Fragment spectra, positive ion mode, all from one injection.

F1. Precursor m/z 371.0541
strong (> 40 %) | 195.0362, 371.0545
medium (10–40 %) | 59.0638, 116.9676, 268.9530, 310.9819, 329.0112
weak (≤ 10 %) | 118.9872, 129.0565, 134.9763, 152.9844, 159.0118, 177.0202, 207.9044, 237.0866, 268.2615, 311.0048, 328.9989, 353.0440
Likely metal adduct ion. This scan alone may not settle the call. Eluted at 9.7 min.

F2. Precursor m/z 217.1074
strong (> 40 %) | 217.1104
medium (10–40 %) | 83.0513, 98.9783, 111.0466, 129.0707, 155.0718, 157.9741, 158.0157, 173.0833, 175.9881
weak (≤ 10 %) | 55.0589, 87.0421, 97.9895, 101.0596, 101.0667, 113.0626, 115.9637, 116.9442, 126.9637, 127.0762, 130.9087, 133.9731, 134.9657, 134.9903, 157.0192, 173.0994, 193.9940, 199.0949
By mass alone: 127.0762 C7H11O2+. No confident formula. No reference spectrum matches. Eluted at 9.7 min.

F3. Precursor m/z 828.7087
strong (> 40 %) | 828.7027 [precursor]
medium (10–40 %) | 509.4571 [C32H61O4+], 573.4855 [C37H65O4+]
weak (≤ 10 %) | 184.0716, 201.1620, 264.2685 [C18H34N+], 267.2109 [C20H27+], 285.2352, 311.2604 [C19H35O3+], 495.4381 [C31H59O4+], 507.4425 [C32H59O4+], 530.5245, 531.4318, 533.4551 [C34H61O4+], 535.4688 [C34H63O4+], 555.4330 [C35H57NO4+•], 557.4528, 559.4703 [C36H63O4+], 561.4858 [C36H65O4+], 569.4590 [C37H61O4+], 571.4654, 575.5033 [C37H67O4+], 583.4721 [C38H63O4+], 599.5076 [C39H67O4+], 627.5425, 810.7666, 811.6810 [C52H91O6+ (loss of NH3)], 821.6504
Tentative composition C52H94NO6+. Eluted at 9.8 min.

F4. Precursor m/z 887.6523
strong (> 40 %) | 576.5061 [C39H69K+•], 887.6462 [precursor]
medium (10–40 %) | 575.5029 [C37H67O4+], 578.5211 [C39H71K+•], 870.7236
weak (≤ 10 %) | 313.2735, 339.2943, 550.4886, 574.4860, 577.5164, 588.4687, 599.4992, 600.5095, 601.5070, 602.5248, 613.4763, 614.4893, 616.5114, 852.6963, 852.7428, 869.7249, 871.6799, 884.7662, 884.9028
Tentative composition C55H92KO6+. Eluted at 9.8 min.

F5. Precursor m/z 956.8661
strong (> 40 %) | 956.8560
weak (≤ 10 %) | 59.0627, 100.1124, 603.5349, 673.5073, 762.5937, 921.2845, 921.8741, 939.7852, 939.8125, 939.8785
Tentative composition C61H114NO6+. Eluted at 10.5 min.

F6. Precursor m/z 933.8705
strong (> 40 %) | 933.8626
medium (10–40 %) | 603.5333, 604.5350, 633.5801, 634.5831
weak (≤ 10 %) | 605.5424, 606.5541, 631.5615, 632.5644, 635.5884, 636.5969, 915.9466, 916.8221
Tentative composition C59H114NO6+. The selected precursor is its M+1 isotope peak. Eluted at 11.0 min.

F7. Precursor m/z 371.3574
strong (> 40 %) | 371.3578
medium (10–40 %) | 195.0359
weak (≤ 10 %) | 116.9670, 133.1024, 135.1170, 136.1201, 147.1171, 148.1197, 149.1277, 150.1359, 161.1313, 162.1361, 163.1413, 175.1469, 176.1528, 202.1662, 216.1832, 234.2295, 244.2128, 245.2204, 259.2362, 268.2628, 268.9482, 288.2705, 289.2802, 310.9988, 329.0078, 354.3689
Tentative composition C27H45+. The selected precursor is its M+2 isotope peak. Eluted at 11.0 min.

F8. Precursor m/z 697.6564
strong (> 40 %) | 397.3788, 398.3884, 697.6588 [precursor]
medium (10–40 %) | 59.0637, 582.5529
weak (≤ 10 %) | 135.1152, 195.0298, 360.3307, 369.3539 [C27H45+], 385.2415, 426.3355, 503.0281, 503.3162, 503.3415, 503.3969, 568.3090, 582.5333, 600.4653, 638.4466, 679.5521, 679.6431, 679.6772, 680.4207, 680.6949
A weak lead: FA 22:1 amide, C22H43NO, [2M+Na]+. Another ion of the same compound would help confirm this. Eluted at 11.2 min.

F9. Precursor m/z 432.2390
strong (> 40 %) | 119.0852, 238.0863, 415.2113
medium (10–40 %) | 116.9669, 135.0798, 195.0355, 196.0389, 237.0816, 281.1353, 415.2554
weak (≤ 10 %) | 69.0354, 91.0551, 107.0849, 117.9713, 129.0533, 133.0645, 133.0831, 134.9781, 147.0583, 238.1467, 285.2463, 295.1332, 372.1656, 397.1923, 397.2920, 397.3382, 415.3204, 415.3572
Precursor loses NH3 to 415.2113. No confident formula. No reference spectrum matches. Eluted at 11.3 min.

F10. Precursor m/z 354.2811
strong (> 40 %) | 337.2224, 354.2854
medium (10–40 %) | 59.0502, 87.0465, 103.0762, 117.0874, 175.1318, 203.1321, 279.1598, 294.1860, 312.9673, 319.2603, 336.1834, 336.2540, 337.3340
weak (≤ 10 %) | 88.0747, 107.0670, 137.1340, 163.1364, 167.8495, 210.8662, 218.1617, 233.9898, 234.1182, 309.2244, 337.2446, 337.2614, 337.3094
By mass alone: 103.0762 C5H11O2+, 88.0747 C4H10NO+, 59.0502 C3H7O+. No confident formula. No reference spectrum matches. Eluted at 11.3 min.

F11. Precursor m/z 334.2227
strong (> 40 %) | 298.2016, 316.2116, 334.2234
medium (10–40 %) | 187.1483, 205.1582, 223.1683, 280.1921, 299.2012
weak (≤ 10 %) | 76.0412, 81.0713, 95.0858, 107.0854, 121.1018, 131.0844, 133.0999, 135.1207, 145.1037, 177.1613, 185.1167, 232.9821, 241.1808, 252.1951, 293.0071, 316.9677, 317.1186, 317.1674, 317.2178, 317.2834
Precursor loses H2O to 316.2116, 2 H2O to 298.2016, 3 H2O to 280.1921. Formula candidates: C16H32NO6+ (71% of fragment height). Top candidate: [M+H]+ of C16H31NO6. If C16H32NO6+: peaks explained: 316.2116 C16H30NO5+, 298.2016 C16H28NO4+, 280.1921 C16H26NO3+, 252.1951 C15H26NO2+, 241.1808 C14H25O3+, 223.1683 C14H23O2+, 205.1582 C14H21O+, 187.1483 C14H19+, 121.1018 C9H13+, 107.0854 C8H11+, 95.0858 C7H11+. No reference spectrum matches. Eluted at 11.4 min.

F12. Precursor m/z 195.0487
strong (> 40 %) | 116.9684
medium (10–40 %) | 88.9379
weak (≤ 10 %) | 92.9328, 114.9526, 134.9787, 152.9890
Likely inorganic or metal-containing ion. Eluted at 11.5 min.

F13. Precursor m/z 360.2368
strong (> 40 %) | 163.0752 [C10H11O2+]
medium (10–40 %) | 105.0337 [C7H5O+], 145.0489 [C6H9O4+], 324.2173 [C18H30NO4+ (loss of 2 H2O)], 325.1135, 343.1539, 360.2401 [precursor]
weak (≤ 10 %) | 85.0294 [C4H5O2+], 97.0305, 127.0393 [C6H7O3+], 180.0868, 198.0942, 217.0163, 230.1421, 239.9985, 240.1588, 249.1826, 289.0884, 300.0100, 300.1151, 306.2080 [C18H28NO3+ (loss of 3 H2O)], 318.9670, 325.2047, 325.2784, 342.2311, 343.1067, 343.2363, 343.2864
Tentative composition C18H34NO6+. The call may need more than this one scan. Eluted at 11.8 min.
Chance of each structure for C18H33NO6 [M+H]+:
- COC(=O)CCC(=O)OCCOCCN1C(C)(C)CC(O)CC1(C)C (in silico) (8%)
- COC(=O)CCC(=O)OC1CC(C)(C)N(OCC(C)(C)O)C(C)(C)C1 (4%)
- other (88%)

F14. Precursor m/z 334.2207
strong (> 40 %) | 298.2019 [C16H28NO4+ (loss of 2 H2O)], 316.2123 [C16H30NO5+ (loss of H2O)], 334.2225 [precursor]
medium (10–40 %) | 187.1476 [C14H19+], 205.1591 [C14H21O+], 223.1684 [C14H23O2+], 280.1918 [C16H26NO3+ (loss of 3 H2O)], 299.1975, 316.9706
weak (≤ 10 %) | 76.0404, 81.0711 [C6H9+], 95.0858 [C7H11+], 107.0864 [C8H11+], 109.1035, 116.9681, 121.1006 [C9H13+], 131.0870, 145.1003 [C11H13+], 147.1166 [C11H15+], 177.1655, 195.0394, 217.0154, 232.9830, 250.9931, 252.1983, 293.0050, 299.2204, 317.1200
Tentative composition C16H32NO6+. The call may need more than this one scan. Eluted at 13.0 min.

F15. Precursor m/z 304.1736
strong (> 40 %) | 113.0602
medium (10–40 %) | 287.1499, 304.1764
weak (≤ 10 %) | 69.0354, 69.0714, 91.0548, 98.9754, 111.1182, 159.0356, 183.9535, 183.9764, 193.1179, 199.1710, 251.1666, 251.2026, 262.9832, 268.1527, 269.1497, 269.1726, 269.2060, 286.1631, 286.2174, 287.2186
Formula candidates: C14H26NO6+ (45% of fragment height). If C14H26NO6+: peaks explained: 287.1499 C14H23O6+, 199.1710 C12H23O2+, 113.0602 C6H9O2+, 111.1182 C8H15+. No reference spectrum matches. Eluted at 13.1 min.

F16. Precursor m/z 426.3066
strong (> 40 %) | 101.0604 [C5H9O2+], 409.2812 [C20H41O8+ (loss of NH3)], 426.3044 [precursor]
weak (≤ 10 %) | 59.0529, 59.0616, 87.0454, 100.1127, 117.0927, 131.0709, 159.0656, 159.1028 [C8H15O3+], 175.1305, 195.0364, 217.1405, 233.1733, 238.9953, 278.9903, 280.0087, 322.0087, 322.0465, 336.8581, 354.8699, 366.1211, 366.2138, 372.8893, 391.2595, 409.2322, 409.3287
Tentative composition C20H44NO8+. Eluted at 13.5 min.
Chance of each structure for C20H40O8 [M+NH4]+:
- CC(=O)OCC(C)OCC(C)OCC(C)OCC(C)OCC(C)OCC(C)O (in silico) (11%)
- other (89%)

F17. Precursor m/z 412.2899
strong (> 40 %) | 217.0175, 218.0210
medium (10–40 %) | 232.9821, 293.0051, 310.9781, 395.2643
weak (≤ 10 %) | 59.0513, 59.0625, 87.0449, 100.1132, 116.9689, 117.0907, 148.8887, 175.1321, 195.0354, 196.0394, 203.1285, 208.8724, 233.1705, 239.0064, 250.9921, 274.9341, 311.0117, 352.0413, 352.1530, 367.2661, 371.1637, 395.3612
Precursor loses NH3 to 395.2643. By mass alone: 87.0449 C4H7O2+. No confident formula. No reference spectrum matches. Eluted at 13.8 min.

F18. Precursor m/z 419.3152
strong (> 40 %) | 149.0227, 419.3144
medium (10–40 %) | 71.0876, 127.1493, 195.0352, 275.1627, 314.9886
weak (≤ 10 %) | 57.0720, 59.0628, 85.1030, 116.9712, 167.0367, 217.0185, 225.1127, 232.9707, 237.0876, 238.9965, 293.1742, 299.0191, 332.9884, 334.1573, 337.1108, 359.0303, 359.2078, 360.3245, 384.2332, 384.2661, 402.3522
[M+H]+ of C26H42O4; probably Diisononyl phthalate, CC(C)CCCCCCOC(=O)c1ccccc1C(=O)OCCCCCCC(C)C or a near isomer. Eluted at 13.9 min.

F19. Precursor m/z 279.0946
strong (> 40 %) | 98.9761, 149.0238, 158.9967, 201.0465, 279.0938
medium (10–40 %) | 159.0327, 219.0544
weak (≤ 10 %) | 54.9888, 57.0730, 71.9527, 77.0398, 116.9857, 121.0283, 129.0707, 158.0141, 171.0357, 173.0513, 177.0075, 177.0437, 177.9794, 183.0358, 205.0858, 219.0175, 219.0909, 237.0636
The ion is C18H16OP+. Much of the strong signal is not assigned to this ion. Eluted at 14.1 min.

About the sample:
Species: Homo sapiens
Treatment: before aromatase inhibitor therapy
Time: baseline
Clinical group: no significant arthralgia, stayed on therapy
Material: serum
Method: positive mode
Title: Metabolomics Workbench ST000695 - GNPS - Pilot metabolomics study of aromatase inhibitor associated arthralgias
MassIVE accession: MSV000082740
